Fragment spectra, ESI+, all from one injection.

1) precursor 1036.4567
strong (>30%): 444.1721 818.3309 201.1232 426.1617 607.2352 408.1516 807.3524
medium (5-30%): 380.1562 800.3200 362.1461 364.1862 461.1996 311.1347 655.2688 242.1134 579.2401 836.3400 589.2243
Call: Not annotated. Retention time: 140 s.

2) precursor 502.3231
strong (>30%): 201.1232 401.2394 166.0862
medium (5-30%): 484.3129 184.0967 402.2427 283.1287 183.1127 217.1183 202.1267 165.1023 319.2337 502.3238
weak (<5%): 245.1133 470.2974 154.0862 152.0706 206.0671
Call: Tentatively NCCCCCN(O)C(=O)CCC(=O)NCCCCCN(O)C(=O)CCC(=O)NCCCCC=O (C23H43N5O7, [M+H]+). Retention time: 141 s.
Structure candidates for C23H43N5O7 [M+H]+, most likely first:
NCCCCCN(O)C(=O)CCC(=O)NCCCCCN(O)C(=O)CCC(=O)NCCCCC=O 0.70
not listed 0.30
Annotated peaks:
152.0706 C8H10NO2+
154.0862 C8H12NO2+
165.1023 C9H13N2O+
166.0862 C9H12NO2+
183.1127 C9H15N2O2+
184.0967 C9H14NO3+
201.1232 C9H17N2O3+
217.1183 C9H17N2O4+
245.1133 C10H17N2O5+
283.1287 C13H19N2O5+
319.2337 C14H31N4O4+
401.2394 C18H33N4O6+
470.2974 C22H40N5O6+ loss of CH4O
484.3129 C23H42N5O6+ loss of H2O
502.3238 C23H44N5O7+ precursor

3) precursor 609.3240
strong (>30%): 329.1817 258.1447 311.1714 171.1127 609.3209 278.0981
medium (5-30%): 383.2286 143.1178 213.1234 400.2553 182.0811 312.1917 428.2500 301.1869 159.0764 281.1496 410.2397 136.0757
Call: Tentative composition C28H45N6O9+. Retention time: 142 s.
Annotated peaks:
136.0757 C8H10NO+
143.1178 C7H15N2O+
159.0764 C6H11N2O3+
171.1127 C8H15N2O2+
182.0811 C9H12NO3+
213.1234 C10H17N2O3+
258.1447 C11H20N3O4+
278.0981 C9H16N3O7+
301.1869 C13H25N4O4+
311.1714 C14H23N4O4+
312.1917 C15H26N3O4+
428.2500 C19H34N5O6+
609.3209 C28H45N6O9+ precursor

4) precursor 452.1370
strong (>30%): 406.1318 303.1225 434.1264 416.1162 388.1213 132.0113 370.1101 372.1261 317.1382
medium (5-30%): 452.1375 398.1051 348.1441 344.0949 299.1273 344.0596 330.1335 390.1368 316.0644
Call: Tentative formulas, best first: C21H26NO8S+ (score 0.89, explains 93%). Top candidate: [M+H]+ of C21H25NO8S. Under C21H26NO8S+: main product ions: 434.1264 C21H24NO7S+, 416.1162 C21H22NO6S+, 406.1318 C20H24NO6S+, 398.1051 C21H20NO5S+, 390.1368 C20H24NO5S+, 388.1213 C20H22NO5S+, 372.1261 C20H22NO4S+, 370.1101 C20H20NO4S+, 348.1441 C18H22NO6+, 344.0949 C18H18NO4S+, 330.1335 C18H20NO5+, 317.1382 C18H21O5+, 316.0644 C16H14NO4S+, 303.1225 C17H19O5+, 299.1273 C18H19O4+, 132.0113 C4H6NO2S+. Precursor loses H2O to 434.1264, 2 H2O to 416.1162, CH2O2 to 406.1318, CH2O2 + H2O to 388.1213. Retention time: 143 s.

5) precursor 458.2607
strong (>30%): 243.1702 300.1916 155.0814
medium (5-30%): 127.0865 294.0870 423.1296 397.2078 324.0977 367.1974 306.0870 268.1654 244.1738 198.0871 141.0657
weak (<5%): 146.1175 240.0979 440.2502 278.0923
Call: Tentative composition C20H36N5O7+. Retention time: 143 s.
Annotated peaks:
127.0865 C6H11N2O+
141.0657 C6H9N2O2+
146.1175 C7H16NO2+
155.0814 C7H11N2O2+
198.0871 C8H12N3O3+
240.0979 C10H14N3O4+
243.1702 C12H23N2O3+
268.1654 C13H22N3O3+
300.1916 C14H26N3O4+
367.1974 C17H27N4O5+ loss of C3H9NO2
397.2078 C18H29N4O6+ loss of C2H7NO
440.2502 C20H34N5O6+ loss of H2O

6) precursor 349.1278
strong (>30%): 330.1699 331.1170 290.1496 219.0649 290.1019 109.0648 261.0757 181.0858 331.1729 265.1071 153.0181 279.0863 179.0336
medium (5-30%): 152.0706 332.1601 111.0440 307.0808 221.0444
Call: Precursor loses H2O to 331.1170, C3H6 to 307.0808. Small ions: 152.0706 C8H10NO2+, 111.0440 C6H7O2+, 109.0648 C7H9O+. Retention time: 146 s.

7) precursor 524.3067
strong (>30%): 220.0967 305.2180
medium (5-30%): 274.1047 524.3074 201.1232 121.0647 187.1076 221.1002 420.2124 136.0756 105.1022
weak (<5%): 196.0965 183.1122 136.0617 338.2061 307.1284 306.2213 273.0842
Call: Tentative composition C23H43N5NaO7+. This ion alone may not settle the call. Retention time: 146 s.
Annotated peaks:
105.1022 C4H13N2O+
121.0647 C8H9O+
136.0756 C8H10NO+
187.1076 C8H15N2O3+
201.1232 C9H17N2O3+
220.0967 C12H14NO3+
274.1047 C13H17NNaO4+
305.2180 C13H29N4O4+
524.3074 C23H43N5NaO7+ precursor

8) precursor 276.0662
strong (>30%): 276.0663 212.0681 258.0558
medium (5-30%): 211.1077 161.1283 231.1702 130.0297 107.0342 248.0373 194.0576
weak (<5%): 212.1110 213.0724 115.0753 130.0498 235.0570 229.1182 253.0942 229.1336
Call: Tentative composition C12H15NNaO3S+. Retention time: 147 s.
Annotated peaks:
115.0753 C6H11O2+
130.0297 C3H9NNaOS+
212.0681 C11H11NNaO2+ loss of CH4OS
258.0558 C12H13NNaO2S+ loss of H2O
276.0663 C12H15NNaO3S+ precursor

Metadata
Organism or sample type: Streptomyces sp.
Acquired on: Q Exactive
Time: 14 days
Material: culture extract
Medium: ISP-2 agar
Method: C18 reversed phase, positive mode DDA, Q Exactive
Extract: methanol
Project: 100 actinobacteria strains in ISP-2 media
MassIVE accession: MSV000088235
